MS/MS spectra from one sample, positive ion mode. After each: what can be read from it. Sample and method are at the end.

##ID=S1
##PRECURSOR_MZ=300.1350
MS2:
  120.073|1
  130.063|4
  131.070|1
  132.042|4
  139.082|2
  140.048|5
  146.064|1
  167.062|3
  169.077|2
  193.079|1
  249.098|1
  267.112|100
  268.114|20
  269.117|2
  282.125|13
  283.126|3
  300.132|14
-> Ion C16H18N3O3+, likely [M+H]+ of C16H17N3O3; structure open. tR 8.7 min.

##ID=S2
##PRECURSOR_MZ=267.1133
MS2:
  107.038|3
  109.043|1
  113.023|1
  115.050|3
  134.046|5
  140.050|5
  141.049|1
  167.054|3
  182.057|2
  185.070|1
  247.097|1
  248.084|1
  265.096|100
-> Tentative composition C16H15N2O2+. tR 8.7 min.

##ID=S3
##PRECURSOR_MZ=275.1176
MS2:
  94.063|1
  103.050|2
  107.047|100 = C7H7O+ loss of C11H8N2
  108.054|9
  109.064|2
  115.056|10
  116.044|2
  117.081|1
  118.059|3
  127.078|1
  130.063|14 = C9H8N+ loss of C9H7NO
  132.039|3
  137.069|1
  148.062|1
  156.053|2
  169.074|10 = C11H9N2+ loss of C7H6O
  255.096|2
  257.093|2
  258.083|1
  260.093|1
  273.160|2
-> Tentative composition C18H15N2O+. Confidence 0.53. tR 8.7 min.

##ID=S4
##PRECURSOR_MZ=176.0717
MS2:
  89.024|1
  91.054|13 = C7H7+ loss of C3H3NO2
  92.054|2
  96.039|3
  98.072|2
  102.044|18
  103.052|48 = C8H7+ loss of C2H3NO2
  104.063|3
  105.065|5
  106.058|5
  112.015|2
  116.065|5
  117.061|3
  118.062|65
  119.065|3
  130.064|100 = C9H8N+ loss of CH2O2
  131.066|12
  132.076|4
  133.077|3
  133.916|2
  146.086|3
  158.059|4 = C10H8NO+ loss of H2O
-> Tentatively Indole-3-acetic acid, O=C(O)Cc1c[nH]c2ccccc12 (C10H9NO2, [M+H]+). Likely class: Indoles and derivatives. A better scan would help confirm this. Confidence 0.64. tR 8.7 min.
Candidates for C10H9NO2 [M+H]+, with the chance of each: 64% Indole-3-acetic acid, O=C(O)Cc1c[nH]c2ccccc12; 36% something else

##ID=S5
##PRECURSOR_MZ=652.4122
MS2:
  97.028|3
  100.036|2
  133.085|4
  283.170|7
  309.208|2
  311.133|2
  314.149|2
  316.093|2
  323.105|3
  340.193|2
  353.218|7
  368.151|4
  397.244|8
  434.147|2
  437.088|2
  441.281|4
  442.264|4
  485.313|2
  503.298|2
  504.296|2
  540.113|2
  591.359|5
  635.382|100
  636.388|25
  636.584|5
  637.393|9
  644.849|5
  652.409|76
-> Neutral losses: NH3 to 635.382. Tentative formulas, best first: C41H54N3O4+, score 0.17; C34H58N3O9+, score 0.12. tR 8.9 min.

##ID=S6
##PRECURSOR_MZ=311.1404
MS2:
  91.049|24 = C2H7N2O2+
  103.048|24 = C3H7N2O2+
  104.054|12
  105.079|3
  107.050|100 = C7H7O+
  108.057|8
  113.039|4 = C9H5+ loss of C9H14N2O3
  114.043|13
  115.041|5
  117.067|5 = C4H9N2O2+ loss of C14H10O
  119.046|9 = C3H7N2O3+ loss of C15H12
  120.078|49
  125.070|4 = C6H9N2O+ loss of C12H10O2
  130.062|17
  136.074|14 = C8H10NO+ loss of C10H9NO2
  144.061|4
  146.063|6
  169.076|4
  259.150|5
  266.122|6
  267.072|5
  279.098|4
  280.070|5
  283.140|33 = C17H19N2O2+ loss of CO
  284.153|6
  293.131|3
  294.124|10
  311.141|53 = C18H19N2O3+ (precursor)
-> Likely cyclo(L-Tyr-Phe), O=C1NC(Cc2ccc(O)cc2)C(=O)NC1Cc1ccccc1 or a close isomer (C18H18N2O3, [M+H]+). Likely class: Carboxylic acids and derivatives. Confidence 0.72. tR 8.9 min.
Candidates for C18H18N2O3 [M+H]+, with the chance of each: 72% cyclo(L-Tyr-Phe), O=C1NC(Cc2ccc(O)cc2)C(=O)NC1Cc1ccccc1; 28% something else

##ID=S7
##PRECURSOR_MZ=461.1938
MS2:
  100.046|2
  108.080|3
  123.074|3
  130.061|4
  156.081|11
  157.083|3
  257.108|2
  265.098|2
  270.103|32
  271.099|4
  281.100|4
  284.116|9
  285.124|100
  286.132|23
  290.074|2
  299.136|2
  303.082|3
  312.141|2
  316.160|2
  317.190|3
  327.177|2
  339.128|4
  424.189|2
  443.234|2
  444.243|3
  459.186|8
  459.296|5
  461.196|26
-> Unknown. tR 8.9 min.

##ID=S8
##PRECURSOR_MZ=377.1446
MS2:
  110.064|5
  123.080|3
  157.076|3
  159.087|2
  172.085|3
  256.090|9 = C10H14N3O5+ loss of C7H7NO
  257.103|29
  258.097|7 = C11H16NO6+ loss of C6H5N3
  268.102|3
  273.116|2
  274.129|5
  275.102|3
  282.086|25 = C15H12N3O3+ loss of C2H9NO3
  283.105|6
  300.094|10 = C15H14N3O4+ loss of C2H7NO2
  317.124|8 = C15H17N4O4+ loss of C2H4O2
  318.127|3
  329.102|3
  332.133|3
  334.152|3
  335.128|3
  343.154|3
  348.143|2
  360.118|100 = C17H18N3O6+ loss of NH3
  361.121|17
  362.126|4
  375.155|9
  377.143|53 = C17H21N4O6+ (precursor)
-> Tentatively Riboflavin, Cc1cc2nc3c(=O)[nH]c(=O)nc-3n(CC(O)C(O)C(O)CO)c2cc1C (C17H20N4O6, [M+H]+). Likely class: Pteridines and derivatives. Confidence 0.69. tR 9.1 min.
Candidates for C17H20N4O6 [M+H]+, with the chance of each: 69% Riboflavin, Cc1cc2nc3c(=O)[nH]c(=O)nc-3n(CC(O)C(O)C(O)CO)c2cc1C; 5% Cc1cc(CC(O)C(O)C(O)CO)c2nc3[nH]c(=O)[nH]c(=O)c3nc2c1C; 26% something else

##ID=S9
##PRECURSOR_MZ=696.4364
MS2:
  133.087|3
  257.109|3
  307.163|3
  309.181|2
  311.196|4 = C21H27O2+
  320.108|2
  321.100|3
  323.127|2
  331.131|2
  353.217|8 = C16H33O8+
  362.127|3
  371.216|2
  376.118|3
  377.141|8 = C16H25O10+
  378.134|3
  397.154|2
  415.251|4 = C18H39O10+
  418.137|2
  424.100|2
  441.258|3
  485.300|3
  636.397|4
  679.408|84 = C30H63O16+ loss of NH3
  680.114|2
  680.410|31
  681.418|9
  682.416|3
  696.435|100 = C30H66NO16+ (precursor)
-> Tentative composition C30H66NO16+. Confidence 0.68. tR 9.1 min.

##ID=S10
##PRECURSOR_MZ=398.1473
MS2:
  111.026|1
  130.063|1
  134.048|4
  182.055|2
  266.108|100 = C11H16N5OS+ loss of C5H8O4
  267.110|13
  268.112|6
  314.085|3
  315.093|1
  382.211|1
  396.155|1
  396.324|1
  398.151|64 = C16H24N5O5S+ (precursor)
-> Ion C16H24N5O5S+, likely [M+H]+ of C16H23N5O5S; structure open. Likely class: Purine nucleosides. Confidence 0.83. tR 9.2 min.
Candidates for C16H23N5O5S [M+H]+, with the chance of each: 15% 2-Methylthioribosyl-trans-zeatin, CSc1nc(NCC=C(C)CO)c2ncn(C3OC(CO)C(O)C3O)c2n1; 11% CSc1nc(NC(O)C=C(C)C)c2ncn(C3OC(CO)C(O)C3O)c2n1; 74% something else

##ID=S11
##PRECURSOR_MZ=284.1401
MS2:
  103.052|13 = C3H7N2O2+ loss of C13H11N
  104.053|1
  115.054|5 = C9H7+ loss of C7H11N3O2
  117.055|4
  118.061|1
  128.049|2
  130.064|100 = C9H8N+ loss of C7H10N2O2
  131.066|10
  132.077|4 = C4H10N3O2+ loss of C12H8
  267.113|3
  284.137|8 = C16H18N3O2+ (precursor)
-> [M+H]+ of C16H17N3O2; a weak lead is cyclo(L-Trp-L-Pro), O=C1NC(Cc2c[nH]c3ccccc23)C(=O)N2CCCC12 or something close to it. Confidence 0.54. tR 9.3 min.
Candidates for C16H17N3O2 [M+H]+, with the chance of each: 40% cyclo(L-Trp-L-Pro), O=C1NC(Cc2c[nH]c3ccccc23)C(=O)N2CCCC12; 60% something else

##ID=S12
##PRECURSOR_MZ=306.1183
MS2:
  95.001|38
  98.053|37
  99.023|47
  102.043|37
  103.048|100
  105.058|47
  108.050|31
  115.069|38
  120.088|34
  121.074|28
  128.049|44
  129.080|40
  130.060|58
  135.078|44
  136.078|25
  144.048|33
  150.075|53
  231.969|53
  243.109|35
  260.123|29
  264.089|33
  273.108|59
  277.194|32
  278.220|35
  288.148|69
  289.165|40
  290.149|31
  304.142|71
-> Tentative composition C16H17N3NaO2+. Another ion of the same compound would help confirm this. tR 9.3 min.

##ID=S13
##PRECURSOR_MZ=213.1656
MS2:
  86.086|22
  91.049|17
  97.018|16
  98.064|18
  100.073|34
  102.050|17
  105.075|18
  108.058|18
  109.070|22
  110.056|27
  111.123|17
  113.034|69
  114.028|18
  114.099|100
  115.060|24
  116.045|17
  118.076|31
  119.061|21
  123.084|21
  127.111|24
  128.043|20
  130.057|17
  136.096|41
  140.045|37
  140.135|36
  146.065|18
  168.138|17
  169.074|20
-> No annotation. tR 9.5 min.

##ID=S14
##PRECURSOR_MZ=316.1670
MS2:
  99.055|7 = C4H7N2O+
  103.049|10 = C3H7N2O2+
  104.053|7
  108.054|8 = C5H6N3+
  112.008|4
  114.040|7
  117.061|6
  124.074|4 = C7H10NO+ loss of C10H12N2O2
  130.064|47 = C9H8N+ loss of C8H14N2O3
  132.043|19 = C8H6NO+ loss of C9H16N2O2
  146.078|4
  157.072|4
  258.115|7
  269.113|5
  270.156|22 = C16H20N3O+ loss of CH2O2
  271.105|13 = C15H15N2O3+ loss of C2H7N
  273.126|6
  281.099|6
  285.208|4
  286.094|19
  288.166|22
  289.144|4
  297.090|5
  297.167|4
  298.154|100 = C17H20N3O2+ loss of H2O
  299.153|33
  300.162|15
  314.167|10
-> Ion C17H22N3O3+, likely [M+H]+ of C17H21N3O3; structure open. Confidence 0.74. tR 9.5 min.

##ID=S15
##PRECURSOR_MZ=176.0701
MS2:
  89.041|4
  102.043|5
  103.060|3
  103.967|2
  104.048|100 = C7H6N+ loss of C3H4O2
  105.056|41
  105.871|1
  106.041|2
  107.074|5
  113.930|1
  114.025|6
  115.038|26
  117.156|1
  118.055|4
  129.040|2
  132.044|2
  136.074|8
  158.057|4
  161.046|12
-> Ion C10H10NO2+, likely [M+H]+ of C10H9NO2; structure open. Confidence 0.85. tR 9.6 min.
Candidates for C10H9NO2 [M+H]+, with the chance of each: 11% 6-methoxyisoquinolin-7-ol, COc1cc2ccncc2cc1O; 3% COc1cncc2ccc(O)cc12 (in silico); 86% something else

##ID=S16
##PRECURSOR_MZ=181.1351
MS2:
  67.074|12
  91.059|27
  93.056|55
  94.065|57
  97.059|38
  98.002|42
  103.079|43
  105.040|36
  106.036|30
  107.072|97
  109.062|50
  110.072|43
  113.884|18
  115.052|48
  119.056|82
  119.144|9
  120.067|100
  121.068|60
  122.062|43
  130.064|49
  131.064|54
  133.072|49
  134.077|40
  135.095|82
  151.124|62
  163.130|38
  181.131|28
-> Neutral losses: CH2O to 151.124, C3H9N to 122.062. Fragments with one fitting formula: 151.124 C9H15N2+, 94.065 C6H8N+. tR 9.6 min.

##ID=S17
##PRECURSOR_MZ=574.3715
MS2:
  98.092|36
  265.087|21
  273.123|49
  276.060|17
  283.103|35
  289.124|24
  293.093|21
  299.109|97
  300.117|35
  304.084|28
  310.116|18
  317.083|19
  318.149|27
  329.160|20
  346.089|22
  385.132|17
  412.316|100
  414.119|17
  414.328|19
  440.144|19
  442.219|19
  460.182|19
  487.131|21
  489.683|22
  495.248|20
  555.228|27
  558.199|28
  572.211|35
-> Tentative composition C33H52NO7+. A better scan would help confirm this. tR 9.6 min.

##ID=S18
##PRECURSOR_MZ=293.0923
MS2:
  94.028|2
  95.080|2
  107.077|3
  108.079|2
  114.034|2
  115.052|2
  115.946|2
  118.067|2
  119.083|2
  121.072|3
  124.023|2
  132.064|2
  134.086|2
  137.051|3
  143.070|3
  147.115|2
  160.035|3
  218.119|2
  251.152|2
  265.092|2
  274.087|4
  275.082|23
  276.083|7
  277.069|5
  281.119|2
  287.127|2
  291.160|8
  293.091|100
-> Neutral losses: H2O to 275.082. Fragments with one fitting formula: 132.064 C5H10NO3+. tR 9.8 min.

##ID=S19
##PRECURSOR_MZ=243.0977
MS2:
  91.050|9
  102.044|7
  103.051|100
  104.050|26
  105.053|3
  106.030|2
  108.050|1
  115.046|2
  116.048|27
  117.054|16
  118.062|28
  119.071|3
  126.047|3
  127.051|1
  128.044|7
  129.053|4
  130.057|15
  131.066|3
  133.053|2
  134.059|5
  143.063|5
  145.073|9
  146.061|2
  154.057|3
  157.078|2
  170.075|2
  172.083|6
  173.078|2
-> Fragments with one fitting formula: 117.054 C5H9O3+. Tentative formulas, best first: C10H15N2O5+, score 0.44. tR 9.8 min.

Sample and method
Species: Bacteria (unidentified marine isolate)
MS platform: micrOTOF-Q II
Study design: Marine bacteria isolates were grown in A1 liquid medium and extracted with ethyl acetate for molecular networking. Isolates are annotated with insecticidal and cytotoxic activity and origin.
Medium: A1 liquid medium
Insecticidal activity class: C
Method: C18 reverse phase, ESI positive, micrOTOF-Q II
Material: bacterial culture extract
Extract: ethyl acetate
Study: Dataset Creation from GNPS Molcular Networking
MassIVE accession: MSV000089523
